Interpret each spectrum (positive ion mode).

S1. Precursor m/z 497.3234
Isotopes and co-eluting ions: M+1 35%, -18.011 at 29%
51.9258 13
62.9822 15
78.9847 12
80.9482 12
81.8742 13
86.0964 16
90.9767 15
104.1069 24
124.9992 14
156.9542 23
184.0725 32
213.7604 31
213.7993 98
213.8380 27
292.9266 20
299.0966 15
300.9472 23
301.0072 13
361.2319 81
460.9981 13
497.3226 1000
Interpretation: Fragments with one fitting formula: 104.1069 C5H14NO+, 86.0964 C5H12N+. Commonly read as 104.1069 (choline), though other structures fit. No formula scored well. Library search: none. Elutes at 458 s. CE 40.

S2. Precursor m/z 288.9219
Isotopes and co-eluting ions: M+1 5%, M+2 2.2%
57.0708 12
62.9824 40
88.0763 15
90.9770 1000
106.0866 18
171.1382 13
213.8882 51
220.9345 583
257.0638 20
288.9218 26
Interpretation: Reads as inorganic or metal-containing ion. Elutes at 459 s. CE 40.

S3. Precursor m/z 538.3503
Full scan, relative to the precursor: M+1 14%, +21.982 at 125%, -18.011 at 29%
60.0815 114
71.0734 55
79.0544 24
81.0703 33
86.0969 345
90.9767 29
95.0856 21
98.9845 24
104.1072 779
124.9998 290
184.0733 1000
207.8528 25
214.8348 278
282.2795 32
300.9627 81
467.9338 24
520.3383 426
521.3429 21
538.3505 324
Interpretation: Probably LPC 18:1;O, C26H52NO8P, as [M+H]+. Elutes at 459 s. CE 40.
Peak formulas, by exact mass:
  m/z 60.0815 C3H10N+
  m/z 86.0969 C5H12N+
  m/z 104.1072 C5H14NO+
  m/z 124.9998 C2H6O4P+
  m/z 184.0733 C5H15NO4P+
  m/z 538.3505 C26H53NO8P+ precursor

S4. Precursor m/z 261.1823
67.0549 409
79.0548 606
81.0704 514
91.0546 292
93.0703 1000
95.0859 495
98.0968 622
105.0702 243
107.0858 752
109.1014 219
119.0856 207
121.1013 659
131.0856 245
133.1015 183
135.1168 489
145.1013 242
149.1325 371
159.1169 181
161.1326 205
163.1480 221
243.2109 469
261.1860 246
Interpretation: Tentative composition C15H26NaO2+. The spectrum may be mixed. Elutes at 459 s. CE 40.
Peak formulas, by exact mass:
  m/z 67.0549 C5H7+
  m/z 79.0548 C6H7+
  m/z 81.0704 C6H9+
  m/z 91.0546 C7H7+
  m/z 93.0703 C7H9+
  m/z 95.0859 C7H11+
  m/z 105.0702 C8H9+
  m/z 107.0858 C8H11+
  m/z 109.1014 C8H13+
  m/z 119.0856 C9H11+
  m/z 121.1013 C9H13+
  m/z 131.0856 C10H11+
  m/z 133.1015 C10H13+
  m/z 135.1168 C10H15+
  m/z 149.1325 C11H17+
  m/z 159.1169 C12H15+
  m/z 161.1326 C12H17+
  m/z 163.1480 C12H19+
  m/z 261.1860 C15H26NaO2+ precursor

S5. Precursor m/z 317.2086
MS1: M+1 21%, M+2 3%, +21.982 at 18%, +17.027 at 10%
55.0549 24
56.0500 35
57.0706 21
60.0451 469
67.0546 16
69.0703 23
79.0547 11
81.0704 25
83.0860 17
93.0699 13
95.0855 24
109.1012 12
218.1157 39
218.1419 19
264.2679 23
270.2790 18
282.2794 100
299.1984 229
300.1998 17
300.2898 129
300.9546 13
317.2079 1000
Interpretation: The ion is C18H30NaO3+. This ion alone may not settle the call. Elutes at 459 s. CE 40.

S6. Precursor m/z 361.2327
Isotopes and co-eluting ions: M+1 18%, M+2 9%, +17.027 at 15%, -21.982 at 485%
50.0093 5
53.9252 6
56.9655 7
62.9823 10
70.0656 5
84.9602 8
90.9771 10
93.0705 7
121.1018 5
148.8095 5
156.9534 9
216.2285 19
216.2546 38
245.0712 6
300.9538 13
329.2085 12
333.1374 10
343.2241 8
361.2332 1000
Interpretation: Neutral losses: H2O to 343.2241, CH4O to 329.2085. Fragments with one fitting formula: 121.1018 C9H13+, 93.0705 C7H9+, 70.0656 C4H8N+. No formula scored well. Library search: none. Elutes at 459 s. CE 40.

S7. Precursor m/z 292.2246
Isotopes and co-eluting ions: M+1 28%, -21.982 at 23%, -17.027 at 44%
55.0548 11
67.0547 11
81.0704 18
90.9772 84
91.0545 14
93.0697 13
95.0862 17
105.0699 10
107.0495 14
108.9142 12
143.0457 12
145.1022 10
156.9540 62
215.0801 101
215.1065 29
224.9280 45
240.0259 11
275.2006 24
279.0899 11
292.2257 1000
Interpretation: Fragments with one fitting formula: 95.0862 C7H11+, 91.0545 C7H7+, 81.0704 C6H9+, 67.0547 C5H7+, 55.0548 C4H7+. No formula scored well. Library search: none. Elutes at 459 s. CE 40.

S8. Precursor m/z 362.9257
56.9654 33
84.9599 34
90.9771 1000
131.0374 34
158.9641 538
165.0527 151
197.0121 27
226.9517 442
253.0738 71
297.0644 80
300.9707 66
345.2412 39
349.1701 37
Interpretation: Reads as inorganic or metal-containing ion. The spectrum may be mixed. Elutes at 459 s. CE 40.

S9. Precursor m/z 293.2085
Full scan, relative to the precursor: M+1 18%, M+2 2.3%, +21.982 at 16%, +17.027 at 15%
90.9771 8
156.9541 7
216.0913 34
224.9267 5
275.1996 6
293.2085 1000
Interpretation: Tentative composition C16H30NaO3+. This ion alone may not settle the call. Elutes at 460 s. CE 40.

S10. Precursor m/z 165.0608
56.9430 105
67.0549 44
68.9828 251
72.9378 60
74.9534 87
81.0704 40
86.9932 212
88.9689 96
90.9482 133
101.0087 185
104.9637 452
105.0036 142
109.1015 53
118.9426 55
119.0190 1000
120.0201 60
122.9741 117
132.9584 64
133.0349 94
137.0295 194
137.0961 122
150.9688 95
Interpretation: Neutral losses: C2H6O to 119.0190. No formula scored well. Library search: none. The spectrum may be mixed. Elutes at 460 s. CE 40.

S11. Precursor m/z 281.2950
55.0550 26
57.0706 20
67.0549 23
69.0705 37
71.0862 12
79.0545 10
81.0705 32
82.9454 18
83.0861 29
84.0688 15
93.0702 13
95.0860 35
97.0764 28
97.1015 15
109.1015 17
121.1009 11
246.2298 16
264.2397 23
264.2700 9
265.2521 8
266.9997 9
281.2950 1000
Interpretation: Tentative composition C18H37N2+. This ion alone may not settle the call. The spectrum may be mixed. Elutes at 460 s. CE 40.
Peak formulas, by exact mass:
  m/z 55.0550 C4H7+
  m/z 57.0706 C4H9+
  m/z 67.0549 C5H7+
  m/z 69.0705 C5H9+
  m/z 71.0862 C5H11+
  m/z 79.0545 C6H7+
  m/z 81.0705 C6H9+
  m/z 83.0861 C6H11+
  m/z 93.0702 C7H9+
  m/z 95.0860 C7H11+
  m/z 97.0764 C5H9N2+
  m/z 97.1015 C7H13+
  m/z 109.1015 C8H13+
  m/z 121.1009 C9H13+
  m/z 264.2700 C18H34N+
  m/z 281.2950 C18H37N2+ precursor

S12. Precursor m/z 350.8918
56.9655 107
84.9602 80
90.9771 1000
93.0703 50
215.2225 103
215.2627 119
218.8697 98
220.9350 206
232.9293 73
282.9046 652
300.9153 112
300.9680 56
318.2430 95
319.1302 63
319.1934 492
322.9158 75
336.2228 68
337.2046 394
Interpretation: Reads as inorganic or metal-containing ion. The spectrum may be mixed. Elutes at 461 s. CE 40.

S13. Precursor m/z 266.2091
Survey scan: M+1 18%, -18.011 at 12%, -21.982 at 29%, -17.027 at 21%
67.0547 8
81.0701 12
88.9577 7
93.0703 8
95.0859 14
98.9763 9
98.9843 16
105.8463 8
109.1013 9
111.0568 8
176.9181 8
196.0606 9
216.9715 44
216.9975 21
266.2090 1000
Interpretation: No formula scored well. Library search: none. Elutes at 461 s. CE 40.

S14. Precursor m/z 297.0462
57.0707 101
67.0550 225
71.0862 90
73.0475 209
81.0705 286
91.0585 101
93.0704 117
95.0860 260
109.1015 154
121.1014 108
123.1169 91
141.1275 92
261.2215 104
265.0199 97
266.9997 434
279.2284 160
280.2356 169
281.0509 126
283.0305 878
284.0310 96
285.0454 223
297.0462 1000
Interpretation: Formula candidates: C10H17O6S2+ (score 0.66, explains 72%); C13H14ClN2O2S+ (score 0.12, explains 65%). Top candidate: [M+H]+ of C10H16O6S2. Under C10H17O6S2+: fragments: 283.0305 C9H15O6S2+, 266.9997 C8H11O6S2+, 265.0199 C9H13O5S2+, 141.1275 C9H17O+, 123.1169 C9H15+, 121.1014 C9H13+, 109.1015 C8H13+, 95.0860 C7H11+, 93.0704 C7H9+, 91.0585 C4H11S+, 81.0705 C6H9+, 71.0862 C5H11+, 67.0550 C5H7+, 57.0707 C4H9+. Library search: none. The spectrum may be mixed. Elutes at 461 s. CE 40.

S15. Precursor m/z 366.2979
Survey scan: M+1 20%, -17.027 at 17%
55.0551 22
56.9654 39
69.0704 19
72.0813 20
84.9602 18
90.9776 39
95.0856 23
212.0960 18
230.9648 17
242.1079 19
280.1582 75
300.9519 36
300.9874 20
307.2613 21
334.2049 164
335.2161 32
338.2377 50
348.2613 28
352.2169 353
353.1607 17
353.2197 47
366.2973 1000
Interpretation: Fragments with one fitting formula: 95.0856 C7H11+, 72.0813 C4H10N+, 69.0704 C5H9+. No formula scored well. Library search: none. Elutes at 462 s. CE 40.

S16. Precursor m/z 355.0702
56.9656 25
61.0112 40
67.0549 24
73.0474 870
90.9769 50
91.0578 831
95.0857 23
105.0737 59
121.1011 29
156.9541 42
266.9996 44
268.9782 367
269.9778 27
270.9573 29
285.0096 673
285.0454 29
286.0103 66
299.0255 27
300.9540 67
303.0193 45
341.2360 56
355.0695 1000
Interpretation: Reads as siloxane background ion. Elutes at 462 s. CE 40.

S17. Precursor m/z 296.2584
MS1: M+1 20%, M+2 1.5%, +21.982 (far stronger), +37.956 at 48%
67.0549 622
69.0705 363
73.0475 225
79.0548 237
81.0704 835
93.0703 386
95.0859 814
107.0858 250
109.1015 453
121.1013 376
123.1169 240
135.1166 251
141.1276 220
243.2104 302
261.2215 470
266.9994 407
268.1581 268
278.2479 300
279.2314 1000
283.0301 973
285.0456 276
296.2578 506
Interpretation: The ion is C18H34NO2+. Elutes at 462 s. CE 40.
Peak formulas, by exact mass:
  m/z 67.0549 C5H7+
  m/z 69.0705 C5H9+
  m/z 79.0548 C6H7+
  m/z 81.0704 C6H9+
  m/z 93.0703 C7H9+
  m/z 95.0859 C7H11+
  m/z 107.0858 C8H11+
  m/z 109.1015 C8H13+
  m/z 121.1013 C9H13+
  m/z 123.1169 C9H15+
  m/z 135.1166 C10H15+
  m/z 141.1276 C9H17O+
  m/z 243.2104 C18H27+
  m/z 261.2215 C18H29O+
  m/z 278.2479 C18H32NO+
  m/z 296.2578 C18H34NO2+ precursor

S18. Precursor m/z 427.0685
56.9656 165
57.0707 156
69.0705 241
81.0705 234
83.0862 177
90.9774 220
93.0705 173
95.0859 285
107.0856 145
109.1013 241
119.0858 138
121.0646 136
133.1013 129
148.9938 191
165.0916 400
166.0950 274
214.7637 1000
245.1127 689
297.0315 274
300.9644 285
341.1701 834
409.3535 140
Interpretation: Fragments with one fitting formula: 133.1013 C10H13+, 119.0858 C9H11+, 109.1013 C8H13+, 107.0856 C8H11+, 95.0859 C7H11+, 93.0705 C7H9+, 83.0862 C6H11+, 81.0705 C6H9+, 69.0705 C5H9+, 57.0707 C4H9+. No formula scored well. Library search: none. The spectrum may be mixed. Elutes at 462 s. CE 40.

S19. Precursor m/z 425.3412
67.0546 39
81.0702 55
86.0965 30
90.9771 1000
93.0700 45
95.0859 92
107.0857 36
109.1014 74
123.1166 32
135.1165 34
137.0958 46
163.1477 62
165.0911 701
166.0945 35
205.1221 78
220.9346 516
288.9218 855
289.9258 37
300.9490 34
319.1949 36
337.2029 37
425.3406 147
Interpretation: Tentative composition C29H45O2+. The spectrum may be mixed. Elutes at 462 s. CE 40.

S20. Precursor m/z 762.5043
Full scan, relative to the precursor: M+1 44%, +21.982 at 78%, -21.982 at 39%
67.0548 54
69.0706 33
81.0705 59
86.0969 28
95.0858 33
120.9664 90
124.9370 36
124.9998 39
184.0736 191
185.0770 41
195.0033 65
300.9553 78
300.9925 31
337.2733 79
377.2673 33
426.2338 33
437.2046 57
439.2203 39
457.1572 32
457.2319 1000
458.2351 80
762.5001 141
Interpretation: Tentative composition C41H74NNaO8P+. Elutes at 463 s. CE 40.

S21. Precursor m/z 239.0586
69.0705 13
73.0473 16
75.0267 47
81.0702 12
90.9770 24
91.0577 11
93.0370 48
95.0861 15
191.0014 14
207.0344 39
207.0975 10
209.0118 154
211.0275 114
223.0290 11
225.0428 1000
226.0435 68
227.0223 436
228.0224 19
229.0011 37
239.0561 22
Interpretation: Reads as siloxane background ion. The spectrum may be mixed. Elutes at 463 s. CE 40.

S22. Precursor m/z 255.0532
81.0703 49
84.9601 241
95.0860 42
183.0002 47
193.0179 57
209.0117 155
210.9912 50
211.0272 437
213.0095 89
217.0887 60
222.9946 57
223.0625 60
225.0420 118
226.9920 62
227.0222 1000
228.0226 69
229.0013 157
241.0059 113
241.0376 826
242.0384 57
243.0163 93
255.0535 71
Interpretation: Neutral losses: C2H4 to 227.0222. Formula candidates: C8H15O7S+ (score 0.26, explains 45%); C10H12N2O4P+ (score 0.13, explains 45%). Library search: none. The spectrum may be mixed. Elutes at 464 s. CE 40.

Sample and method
Sample origin: Triticum aestivum
Instrument: Thermo Q Exactive HF-X Orbitrap
Sample metadata: material: grain; extract: 80% methanol; strain: Zhoumai 22; method: positive polarity, C18; sample source: wheat grains; cultivar: ZM22
Dataset: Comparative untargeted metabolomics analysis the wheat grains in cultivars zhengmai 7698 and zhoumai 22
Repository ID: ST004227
